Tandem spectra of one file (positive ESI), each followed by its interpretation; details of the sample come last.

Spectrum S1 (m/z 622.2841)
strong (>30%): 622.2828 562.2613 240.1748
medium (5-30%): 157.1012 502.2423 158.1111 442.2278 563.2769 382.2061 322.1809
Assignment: Mass differences fit C2H4O2 to 562.2613. No confident formula. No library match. Observed at 4.9 min.

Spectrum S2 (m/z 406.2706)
strong (>30%): 262.1911 [C15H24N3O+]
medium (5-30%): 235.1842 263.1988 [C15H25N3O+•] 280.2056 [C20H26N+] 90.9775 322.2179 364.2650 220.9382 346.2549 319.2433
Assignment: Ion formula probably C22H36N3O4+. Another ion of the same compound would help confirm this. Observed at 4.9 min.

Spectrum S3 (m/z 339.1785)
strong (>30%): 339.1781 [C16H28NaO6+ (precursor)] 227.0529 [C8H12NaO6+]
medium (5-30%): 169.0125 228.0583 80.9487
weak (<5%): 281.1381 209.0448 257.8526 278.7991 123.1177
Assignment: Ion formula probably C16H28NaO6+. This scan alone may not settle the call. Observed at 4.9 min.

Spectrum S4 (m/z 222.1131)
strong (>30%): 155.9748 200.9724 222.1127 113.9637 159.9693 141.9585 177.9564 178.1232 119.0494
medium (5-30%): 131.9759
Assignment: Ion formula probably C12H16NO3+. This spectrum alone may not be enough to confirm it. Much of the strong signal is not assigned to this ion. Observed at 4.9 min.

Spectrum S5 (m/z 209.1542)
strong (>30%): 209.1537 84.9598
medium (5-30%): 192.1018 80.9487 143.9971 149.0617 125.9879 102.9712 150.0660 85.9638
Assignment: Ion formula probably C13H21O2+. This spectrum alone may not be enough to confirm it. Observed at 4.9 min.

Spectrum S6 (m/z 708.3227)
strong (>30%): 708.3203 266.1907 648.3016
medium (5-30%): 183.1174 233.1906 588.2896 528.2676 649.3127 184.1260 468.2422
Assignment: Mass differences fit C2H4O2 to 648.3016. No confident formula. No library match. Observed at 4.9 min.

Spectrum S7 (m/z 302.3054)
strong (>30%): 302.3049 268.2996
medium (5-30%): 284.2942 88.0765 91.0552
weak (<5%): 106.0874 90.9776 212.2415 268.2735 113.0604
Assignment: Ion formula C18H40NO2+; adduct and structure open. This scan alone may not settle the call. Observed at 5.0 min.

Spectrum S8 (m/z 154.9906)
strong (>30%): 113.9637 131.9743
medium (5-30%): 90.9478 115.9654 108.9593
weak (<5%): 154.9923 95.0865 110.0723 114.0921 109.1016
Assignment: Likely inorganic or metal-containing ion. Observed at 5.0 min.

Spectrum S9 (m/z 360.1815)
strong (>30%): 149.0598 [C9H9O2+]
medium (5-30%): 105.0335 [C7H5O+] 150.0651 184.8918
weak (<5%): 320.1888 90.9771 166.0428 239.7952
Assignment: Ion formula probably C20H26NO5+. This scan alone may not settle the call. Observed at 5.0 min.

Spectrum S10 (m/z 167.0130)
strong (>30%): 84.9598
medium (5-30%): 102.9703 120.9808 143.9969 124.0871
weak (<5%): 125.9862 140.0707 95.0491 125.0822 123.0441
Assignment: Likely inorganic or metal-containing ion. Observed at 5.0 min.

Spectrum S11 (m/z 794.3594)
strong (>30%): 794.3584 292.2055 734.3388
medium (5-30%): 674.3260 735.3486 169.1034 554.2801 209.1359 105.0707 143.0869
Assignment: Mass differences fit C2H4O2 to 734.3388. No confident formula. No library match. Observed at 5.0 min.

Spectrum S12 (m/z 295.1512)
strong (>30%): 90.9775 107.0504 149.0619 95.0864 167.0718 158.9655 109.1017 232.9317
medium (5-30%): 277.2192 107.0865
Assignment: No confident formula. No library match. Observed at 5.0 min.

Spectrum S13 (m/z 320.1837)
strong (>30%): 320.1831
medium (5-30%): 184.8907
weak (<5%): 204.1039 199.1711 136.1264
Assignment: Ion formula probably C16H27NNaO4+. This scan alone may not settle the call. Observed at 5.0 min.

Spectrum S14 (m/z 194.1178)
strong (>30%): 194.1176 [C11H16NO2+ (precursor)] 135.0440 [C8H7O2+]
medium (5-30%): 167.0703 113.9638 95.0491 [C6H7O+] 178.0499 150.0548 [C8H8NO2+] 131.9742 136.0475
weak (<5%): 107.0490 [C7H7O+]
Assignment: C11H16NO2+; most likely C11H15NO2 as [M+H]+. No structure assigned. Observed at 5.0 min.

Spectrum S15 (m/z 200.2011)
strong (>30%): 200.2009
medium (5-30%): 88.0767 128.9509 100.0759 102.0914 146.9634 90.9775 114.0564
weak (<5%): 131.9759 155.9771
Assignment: C12H26NO+; most likely C12H25NO as [M+H]+. No structure assigned. Observed at 5.1 min.

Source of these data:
Organism: Zea mays with Bacillus subtilis
Instrument: Q-Exactive
Preparation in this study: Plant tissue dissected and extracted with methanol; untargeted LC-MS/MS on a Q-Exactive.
This injection: treatment: Bacillus subtilis inoculation; material: corn plant tissue; extract: methanol
Study: Corn-Bacillus Interaction V
